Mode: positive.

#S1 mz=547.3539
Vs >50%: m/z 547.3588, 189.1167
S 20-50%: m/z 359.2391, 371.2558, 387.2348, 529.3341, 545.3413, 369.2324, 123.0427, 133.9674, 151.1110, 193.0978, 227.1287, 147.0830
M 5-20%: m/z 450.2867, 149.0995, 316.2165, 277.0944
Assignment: Candidate ion formulas, none certain: C31H51N2O4S+ (86% of fragment height). Retention 5.2 min.

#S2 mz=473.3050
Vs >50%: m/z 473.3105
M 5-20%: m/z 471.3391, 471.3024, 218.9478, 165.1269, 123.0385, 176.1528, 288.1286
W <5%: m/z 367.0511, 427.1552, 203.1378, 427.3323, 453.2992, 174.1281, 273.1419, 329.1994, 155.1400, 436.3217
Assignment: Precursor loses HF to 453.2992. By mass alone: 174.1281 C12H16N+. Retention 6.0 min.

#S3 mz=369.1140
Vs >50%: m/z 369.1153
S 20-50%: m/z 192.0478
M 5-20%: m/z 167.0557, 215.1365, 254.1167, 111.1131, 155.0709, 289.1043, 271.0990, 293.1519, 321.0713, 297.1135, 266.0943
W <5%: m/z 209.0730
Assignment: Best ion formula, uncertain: C15H22NaO9+. This ion alone may not settle the call. Retention 2.4 min.

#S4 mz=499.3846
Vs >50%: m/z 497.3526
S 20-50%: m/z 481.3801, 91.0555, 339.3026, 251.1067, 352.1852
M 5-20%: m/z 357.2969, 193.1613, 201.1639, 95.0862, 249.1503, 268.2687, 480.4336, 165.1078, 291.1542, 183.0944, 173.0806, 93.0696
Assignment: By mass alone: 95.0862 C7H11+, 93.0696 C7H9+. Retention 7.8 min.

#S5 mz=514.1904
Vs >50%: m/z 151.0401 [C8H7O3+]
S 20-50%: m/z 313.0888, 169.0503 [C8H9O4+], 295.0818 [C14H15O7+], 185.0808 [C9H13O4+]
M 5-20%: m/z 293.1444, 137.0606 [C8H9O2+], 271.0902, 238.0198 [C6H8NO9+], 371.1195 [C13H23O12+ (loss of C10H9N)], 251.1575, 369.0450 [C15H13O11+ (loss of C8H19NO)], 283.0987, 343.1192, 207.0626, 293.1027 [C15H17O6+], 355.1169 [C20H19O6+ (loss of C3H13NO6)], 275.1351
Assignment: [M+NH4]+ of C23H28O12; a weak lead is COc1cc(C(=O)OCC2OC(Oc3cc(OC)c(OC)c(OC)c3)C(O)C(O)C2O)ccc1O or something close to it. Likely class: Tannins. Confidence 0.51. Retention 3.5 min.
Candidates for C23H28O12 [M+NH4]+, with the chance of each: COc1cc(C(=O)OCC2OC(Oc3cc(OC)c(OC)c(OC)c3)C(O)C(O)C2O)ccc1O (0.16) | something else (0.84)

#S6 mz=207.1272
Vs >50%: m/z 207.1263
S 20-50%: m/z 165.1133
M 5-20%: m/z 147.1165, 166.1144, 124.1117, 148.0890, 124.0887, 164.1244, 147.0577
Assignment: No confident match or formula. Retention 8.6 min.

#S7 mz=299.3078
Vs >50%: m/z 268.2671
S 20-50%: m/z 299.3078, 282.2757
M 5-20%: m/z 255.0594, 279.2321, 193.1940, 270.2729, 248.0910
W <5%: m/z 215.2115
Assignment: Best ion formula, uncertain: C18H39N2O+. A better scan would help confirm this. Some main peaks are unassigned, so the spectrum may be mixed. Retention 5.2 min.

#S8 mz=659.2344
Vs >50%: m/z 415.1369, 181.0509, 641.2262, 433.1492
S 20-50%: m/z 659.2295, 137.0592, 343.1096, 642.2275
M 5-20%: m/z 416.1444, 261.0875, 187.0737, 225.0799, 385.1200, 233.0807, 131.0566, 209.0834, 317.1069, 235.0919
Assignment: Precursor loses H2O to 641.2262. Candidate ion formulas, none certain: C34H35N4O10+ (100% of fragment height). Retention 3.9 min.

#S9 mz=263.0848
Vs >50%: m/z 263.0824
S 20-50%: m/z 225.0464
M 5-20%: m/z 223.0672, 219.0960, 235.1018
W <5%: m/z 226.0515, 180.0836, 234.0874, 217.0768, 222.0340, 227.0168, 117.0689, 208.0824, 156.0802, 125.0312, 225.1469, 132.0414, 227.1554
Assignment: Precursor loses CO2 to 219.0960. Candidate ion formulas, none certain: C13H15N2O2S+ (41% of fragment height). If right, neutral C13H14N2O2S, [M+H]+. Under C13H15N2O2S+: fragments: 219.0960 C12H15N2S+, 180.0836 C10H14NS+, 156.0802 C11H10N+, 117.0689 C9H9+. Retention 4.9 min.

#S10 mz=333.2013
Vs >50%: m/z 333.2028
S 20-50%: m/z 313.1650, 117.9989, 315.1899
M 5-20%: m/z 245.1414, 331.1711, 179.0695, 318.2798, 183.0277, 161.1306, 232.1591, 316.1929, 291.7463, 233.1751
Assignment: Best ion formula, uncertain: C18H30NaO4+. This ion alone may not settle the call. Retention 5.7 min.

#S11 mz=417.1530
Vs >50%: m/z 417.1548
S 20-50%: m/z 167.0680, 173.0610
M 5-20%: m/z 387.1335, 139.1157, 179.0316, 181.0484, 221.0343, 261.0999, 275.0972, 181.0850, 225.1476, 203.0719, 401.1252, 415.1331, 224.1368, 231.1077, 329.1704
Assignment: Best ion formula, uncertain: C22H25O8+. This ion alone may not settle the call. Retention 3.5 min.

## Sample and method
Organism or sample type: Homo sapiens
MS platform: maXis
Preparation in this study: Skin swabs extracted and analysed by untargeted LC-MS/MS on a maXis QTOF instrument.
Material: skin swab
Clinical group: psoriasis
Study: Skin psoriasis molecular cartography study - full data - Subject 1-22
Tags: Skin, Psoriasis
